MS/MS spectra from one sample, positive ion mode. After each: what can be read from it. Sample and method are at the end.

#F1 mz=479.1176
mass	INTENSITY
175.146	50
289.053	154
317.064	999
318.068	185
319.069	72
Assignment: Ion formula C22H23O12+; adduct and structure open. Likely class: Flavonoids. A better scan would help confirm this. Estimated probability 0.98. tR 3.1 min.
Annotated peaks: 317.064 C16H13O7+ (C6H10O5 lost)

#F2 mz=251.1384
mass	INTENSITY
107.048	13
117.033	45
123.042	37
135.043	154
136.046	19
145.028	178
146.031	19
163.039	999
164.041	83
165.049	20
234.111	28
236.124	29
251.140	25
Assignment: Likely Caffeoyl putrescin, NCCCCNC(=O)C=Cc1ccc(O)c(O)c1 (C13H18N2O3, [M+H]+). Likely class: Cinnamic acids and derivatives. Estimated probability 0.88. tR 0.6 min.
Annotated peaks: 117.033 C8H5O+ (C5H14N2O2 lost); 135.043 C8H7O2+ from *C=Cc1ccc(O)c(O)c1; 163.039 C9H7O3+ caffeoyl acylium; 251.140 C13H19N2O3+ precursor
Structure candidates for C13H18N2O3 [M+H]+, most likely first: Caffeoyl putrescin, NCCCCNC(=O)C=Cc1ccc(O)c(O)c1 88%; none of these 12%

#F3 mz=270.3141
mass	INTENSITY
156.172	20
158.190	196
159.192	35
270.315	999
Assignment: Likely Dimethyldioctylammonium, CCCCCCCC[N+](C)(C)CCCCCCCC (C18H40N, [M]+). Likely class: Organonitrogen compounds. Estimated probability 0.83. tR 5.4 min.
Annotated peaks: 158.190 C10H24N+ (C8H16 lost); 270.315 C18H40N+ precursor
Structure candidates for C18H40N [M]+, most likely first: Dimethyldioctylammonium, CCCCCCCC[N+](C)(C)CCCCCCCC 83%; none of these 17%

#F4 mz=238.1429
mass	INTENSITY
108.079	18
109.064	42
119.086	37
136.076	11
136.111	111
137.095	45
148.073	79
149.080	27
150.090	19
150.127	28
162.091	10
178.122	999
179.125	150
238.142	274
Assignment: Likely formula C13H19NO3 ([M+H]+, ion C13H20NO3+). Estimated probability 0.85. tR 4.3 min.
Annotated peaks: 109.064 C7H9O+ (C6H11NO2 lost); 136.111 C9H14N+ (C4H6O3 lost); 137.095 C9H13O+ (C4H7NO2 lost); 178.122 C11H16NO+ (C2H4O2 lost); 238.142 C13H20NO3+ precursor

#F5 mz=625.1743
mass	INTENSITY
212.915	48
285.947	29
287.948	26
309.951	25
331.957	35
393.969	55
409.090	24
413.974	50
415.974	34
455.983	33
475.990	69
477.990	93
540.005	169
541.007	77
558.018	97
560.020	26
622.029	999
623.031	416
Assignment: Ion formula C28H33O16+; adduct and structure open. Much of the strong signal is not assigned to this ion. tR 2.5 min.

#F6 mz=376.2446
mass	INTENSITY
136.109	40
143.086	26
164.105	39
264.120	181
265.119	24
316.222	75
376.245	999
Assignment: Likely formula C20H35NO4 ([M+Na]+, ion C20H35NNaO4+). Estimated probability 0.71. tR 6.7 min.
Annotated peaks: 136.109 C7H15NNa+; 143.086 C11H11+; 164.105 C8H15NNaO+; 264.120 C12H19NNaO4+ (C8H16 lost); 376.245 C20H35NNaO4+ precursor

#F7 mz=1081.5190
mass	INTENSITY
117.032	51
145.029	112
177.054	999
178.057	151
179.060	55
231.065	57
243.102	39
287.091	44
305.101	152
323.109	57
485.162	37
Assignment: Ion formula probably C54H81O22+. Another ion of the same compound would help confirm this. Estimated probability 0.62. tR 4.0 min.
Annotated peaks: 145.029 C9H5O2+; 177.054 C10H9O3+; 231.065 C13H11O4+; 287.091 C16H15O5+; 305.101 C16H17O6+; 323.109 C23H15O2+

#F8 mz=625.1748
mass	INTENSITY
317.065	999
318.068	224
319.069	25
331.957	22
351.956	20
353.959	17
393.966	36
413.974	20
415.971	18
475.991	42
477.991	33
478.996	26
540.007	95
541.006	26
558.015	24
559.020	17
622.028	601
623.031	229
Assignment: Ion formula C28H33O16+; adduct and structure open. tR 3.0 min.

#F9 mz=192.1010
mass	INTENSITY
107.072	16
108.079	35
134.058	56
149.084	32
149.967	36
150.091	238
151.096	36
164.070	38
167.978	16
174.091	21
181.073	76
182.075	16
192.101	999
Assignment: Ion formula C11H14NO2+; adduct and structure open. A better scan would help confirm this. Estimated probability 0.98. tR 2.1 min.
Annotated peaks: 150.091 C9H12NO+ (C2H2O lost); 164.070 C9H10NO2+ (C2H4 lost); 174.091 C11H12NO+ (H2O lost); 192.101 C11H14NO2+ precursor

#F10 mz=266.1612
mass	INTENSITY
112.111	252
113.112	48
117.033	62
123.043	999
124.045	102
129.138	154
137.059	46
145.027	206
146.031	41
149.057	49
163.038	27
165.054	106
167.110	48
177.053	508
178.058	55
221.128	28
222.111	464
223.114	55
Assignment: Formula candidates: C12H20N5O2+, score 0.30. By mass alone: 129.138 C7H17N2+, 112.111 C7H14N+. tR 1.9 min.

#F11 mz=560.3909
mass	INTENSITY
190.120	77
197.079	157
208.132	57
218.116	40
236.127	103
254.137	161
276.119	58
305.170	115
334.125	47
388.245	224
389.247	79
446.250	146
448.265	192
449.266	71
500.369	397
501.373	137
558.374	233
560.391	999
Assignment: Likely formula C31H55NO6 ([M+Na]+, ion C31H55NNaO6+). Estimated probability 0.83. tR 8.3 min.
Annotated peaks: 190.120 C10H17NNaO+; 276.119 C13H19NNaO4+; 305.170 C16H26NaO4+; 334.125 C15H21NNaO6+; 388.245 C21H35NNaO4+ (C10H20O2 lost); 446.250 C23H37NNaO6+ (C8H18 lost); 448.265 C23H39NNaO6+ (C8H16 lost); 500.369 C29H51NNaO4+ (C2H4O2 lost); 560.391 C31H55NNaO6+ precursor

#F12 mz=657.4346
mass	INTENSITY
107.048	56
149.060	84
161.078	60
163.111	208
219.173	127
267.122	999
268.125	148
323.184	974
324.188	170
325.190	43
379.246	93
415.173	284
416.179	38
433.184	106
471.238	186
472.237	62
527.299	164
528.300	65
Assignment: Tentatively CC(C)(C)c1cc(CCC(=O)OCC(CO)(CO)COC(=O)CCc2cc(C(C)(C)C)c(O)c(C(C)(C)C)c2)cc(C(C)(C)C)c1O (C39H60O8, [M+H]+). Likely class: Benzene and substituted derivatives. Estimated probability 0.65. tR 7.3 min.
Annotated peaks: 107.048 C7H7O+; 149.060 C9H9O2+; 163.111 C11H15O+; 219.173 C15H23O+; 267.122 C14H19O5+; 323.184 C18H27O5+; 379.246 C22H35O5+; 415.173 C23H27O7+; 433.184 C23H29O8+; 471.238 C27H35O7+ (C12H26O lost); 527.299 C31H43O7+ (C8H18O lost)
Structure candidates for C39H60O8 [M+H]+, most likely first: CC(C)(C)c1cc(CCC(=O)OCC(CO)(CO)COC(=O)CCc2cc(C(C)(C)C)c(O)c(C(C)(C)C)c2)cc(C(C)(C)C)c1O 65%; CC(C)(C)c1cc(CCC(=O)OCC(C)(COC(=O)CCc2cc(C(C)(C)C)c(O)c(C(C)(C)C)c2)C(O)O)cc(C(C)(C)C)c1O 7%; none of these 28%

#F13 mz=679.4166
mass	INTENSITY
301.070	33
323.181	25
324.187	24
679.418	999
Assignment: Ion formula probably C39H60NaO8+. A better scan would help confirm this. Estimated probability 0.73. tR 7.3 min.
Structure candidates for C39H60O8 [M+Na]+, most likely first: CC(C)(C)c1cc(CCC(=O)OCC(CO)(CO)COC(=O)CCc2cc(C(C)(C)C)c(O)c(C(C)(C)C)c2)cc(C(C)(C)C)c1O 33%; none of these 67%

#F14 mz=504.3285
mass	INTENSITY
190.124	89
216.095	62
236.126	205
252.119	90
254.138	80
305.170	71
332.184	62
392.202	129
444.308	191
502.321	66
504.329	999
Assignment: Ion formula probably C27H47NNaO6+. Estimated probability 0.61. tR 7.6 min.
Annotated peaks: 190.124 C12H16NO+; 252.119 C11H19NNaO4+; 305.170 C16H26NaO4+ (C11H21NO2 lost); 332.184 C17H27NNaO4+ (C10H20O2 lost); 392.202 C19H31NNaO6+ (C8H16 lost); 444.308 C25H43NNaO4+ (C2H4O2 lost); 504.329 C27H47NNaO6+ precursor

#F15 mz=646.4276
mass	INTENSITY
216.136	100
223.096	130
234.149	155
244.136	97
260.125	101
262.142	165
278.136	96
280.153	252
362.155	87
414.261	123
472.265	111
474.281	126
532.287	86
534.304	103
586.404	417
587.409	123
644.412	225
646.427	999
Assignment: Ion formula probably C35H61NNaO8+. Estimated probability 0.69. tR 8.3 min.
Annotated peaks: 216.136 C12H19NNaO+; 223.096 C12H15O4+; 234.149 C14H20NO2+; 260.125 C13H19NNaO3+; 362.155 C17H25NNaO6+; 414.261 C23H37NNaO4+; 472.265 C25H39NNaO6+ (C10H22O2 lost); 474.281 C25H41NNaO6+ (C10H20O2 lost); 532.287 C27H43NNaO8+ (C8H18 lost); 534.304 C27H45NNaO8+ (C8H16 lost); 586.404 C33H57NNaO6+ (C2H4O2 lost); 646.427 C35H61NNaO8+ precursor

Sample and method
Organism: Capsicum annuum
Acquired on: maXis
Method: maXis QTOF, C18, positive mode
Material: stem
Data set: 3D Nightshade MaXis
